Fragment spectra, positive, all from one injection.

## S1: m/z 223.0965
strong (>30%): 149.0235 [C8H5O3+ loss of C4H10O] 177.0546 [C10H9O3+ loss of C2H6O]
medium (5-30%): 59.0495 [C3H7O+ loss of C9H8O3] 112.8774 120.9387 223.0944 [precursor]
weak (<5%): 94.9534 126.9240 186.8784 203.7755
Which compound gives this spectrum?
Tentatively Diethyl phthalate, CCOC(=O)c1ccccc1C(=O)OCC (C12H14O4, [M+H]+). RT = 23.6 min.
Possible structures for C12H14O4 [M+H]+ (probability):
Diethyl phthalate, CCOC(=O)c1ccccc1C(=O)OCC (61%)
not listed (39%)

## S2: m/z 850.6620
strong (>30%): 247.2425 [C18H31+] 265.2526 [C18H33O+] 339.2899 [C21H39O3+] 357.3004 [C21H41O4+] 399.3112 [C23H43O5+]
medium (5-30%): 95.0857 [C7H11+] 111.1170 [C8H15+] 121.1011 [C9H13+] 135.1168 [C10H15+] 283.2638 [C18H35O2+]
Identity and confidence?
Ion C46H92NO12+, likely [2M+NH4]+ of C23H44O6; structure open. This ion alone may not settle the call. RT = 23.6 min

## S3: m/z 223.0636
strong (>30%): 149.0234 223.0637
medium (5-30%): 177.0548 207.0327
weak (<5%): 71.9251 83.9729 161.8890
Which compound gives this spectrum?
Probably not a sample metabolite as such: calcium adduct ion, CaC10H15O3+. RT = 23.8 min

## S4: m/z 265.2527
strong (>30%): 265.2527 [precursor]
medium (5-30%): 69.0700 [C5H9+ loss of C13H24O] 81.0700 [C6H9+ loss of C12H24O] 95.0856 [C7H11+ loss of C11H22O] 97.0649 [C6H9O+ loss of C12H24] 121.1013 [C9H13+ loss of C9H20O] 135.1169 [C10H15+ loss of C8H18O] 215.2526 215.2659 247.2422 [C18H31+ loss of H2O]
What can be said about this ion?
Ion C18H33O+, likely [M+H]+ of C18H32O; structure open. RT = 23.8 min

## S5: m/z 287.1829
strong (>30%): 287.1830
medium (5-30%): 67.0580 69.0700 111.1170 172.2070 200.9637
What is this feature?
Low-mass fragments fit 111.1170 C8H15+, 69.0700 C5H9+. Candidate ion formulas, none certain: C19H27S+, score 0.09. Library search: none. RT = 24.2 min

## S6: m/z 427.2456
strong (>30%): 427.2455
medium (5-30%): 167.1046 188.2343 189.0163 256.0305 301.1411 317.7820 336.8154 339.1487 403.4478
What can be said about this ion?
Tentative composition C24H36NaO5+. RT = 24.3 min

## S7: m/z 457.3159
strong (>30%): 159.0652 [C7H11O4+] 299.2584 [C18H35O3+ loss of C7H10O4] 397.2952 [C23H41O5+ loss of C2H4O2]
medium (5-30%): 83.0856 [C6H11+] 85.1012 [C6H13+] 97.1012 [C7H13+] 113.0961 [C7H13O+] 253.2524 [C17H33O+] 263.2371 [C18H31O+ loss of C7H14O6] 287.8889
What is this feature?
Tentative composition C25H45O7+. RT = 24.7 min

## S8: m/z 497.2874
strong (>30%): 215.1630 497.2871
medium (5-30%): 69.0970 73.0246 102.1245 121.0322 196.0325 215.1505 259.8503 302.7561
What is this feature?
Tentative composition C25H46KO7+. This ion alone may not settle the call. RT = 24.9 min

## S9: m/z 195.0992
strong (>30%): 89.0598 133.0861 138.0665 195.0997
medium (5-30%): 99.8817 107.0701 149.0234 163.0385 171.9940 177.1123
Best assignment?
Low-mass fragments fit 138.0665 C6H8N3O+, 133.0861 C6H13O3+, 107.0701 C4H11O3+, 89.0598 C4H9O2+. Often a marker: 133.0861 (polyethylene glycol unit), 89.0598 (polyethylene glycol unit); isomers are possible. No confident formula. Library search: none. RT = 25.1 min

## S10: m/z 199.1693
strong (>30%): 69.0700 [C5H9+ loss of C7H14O2] 111.1170 [C8H15+ loss of C4H8O2]
medium (5-30%): 104.9992
Annotation?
Ion C12H23O2+, likely [M+H]+ of C12H22O2; structure open. RT = 25.3 min.
Possible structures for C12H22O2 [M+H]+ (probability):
1-Octen-3-yl butyrate, C=CC(CCCCC)OC(=O)CCC (30%)
not listed (70%)

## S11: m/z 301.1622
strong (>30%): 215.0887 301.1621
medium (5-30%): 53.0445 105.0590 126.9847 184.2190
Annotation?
Candidate ion formulas, none certain: C19H25OS+, score 0.10. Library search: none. RT = 25.6 min

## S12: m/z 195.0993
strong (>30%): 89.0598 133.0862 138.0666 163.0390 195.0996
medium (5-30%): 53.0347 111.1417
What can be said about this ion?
Low-mass fragments fit 138.0666 C6H8N3O+, 133.0862 C6H13O3+, 89.0598 C4H9O2+. Often a marker: 133.0862 (polyethylene glycol unit), 89.0598 (polyethylene glycol unit); isomers are possible. No confident formula. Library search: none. RT = 25.8 min

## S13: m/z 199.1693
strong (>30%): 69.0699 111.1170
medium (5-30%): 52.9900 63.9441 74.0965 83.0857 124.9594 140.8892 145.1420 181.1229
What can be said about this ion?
Low-mass fragments fit 111.1170 C8H15+, 83.0857 C6H11+, 69.0699 C5H9+. No confident formula. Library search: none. RT = 26.0 min

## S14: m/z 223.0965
strong (>30%): 149.0235 [C8H5O3+ loss of C4H10O]
medium (5-30%): 55.9984 115.0859 120.9974 150.1310 162.7983 177.0549 [C10H9O3+ loss of C2H6O] 223.0942 [precursor]
What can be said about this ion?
Tentatively Diethyl phthalate, CCOC(=O)c1ccccc1C(=O)OCC (C12H14O4, [M+H]+). RT = 26.2 min.
Possible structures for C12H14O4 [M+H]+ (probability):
Diethyl phthalate, CCOC(=O)c1ccccc1C(=O)OCC (61%)
not listed (39%)

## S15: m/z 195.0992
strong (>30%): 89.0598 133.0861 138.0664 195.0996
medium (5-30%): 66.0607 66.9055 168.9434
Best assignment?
Low-mass fragments fit 138.0664 C6H8N3O+, 133.0861 C6H13O3+, 89.0598 C4H9O2+. Often a marker: 133.0861 (polyethylene glycol unit), 89.0598 (polyethylene glycol unit); isomers are possible. No confident formula. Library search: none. RT = 26.5 min

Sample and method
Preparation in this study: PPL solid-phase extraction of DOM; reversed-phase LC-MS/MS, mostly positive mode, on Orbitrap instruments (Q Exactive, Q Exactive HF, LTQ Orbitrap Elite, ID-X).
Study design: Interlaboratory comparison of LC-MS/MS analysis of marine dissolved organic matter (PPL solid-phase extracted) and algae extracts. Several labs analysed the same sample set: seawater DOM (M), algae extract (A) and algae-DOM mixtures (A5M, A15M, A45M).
Method: laboratory 24
Run type: pooled QC
Dataset: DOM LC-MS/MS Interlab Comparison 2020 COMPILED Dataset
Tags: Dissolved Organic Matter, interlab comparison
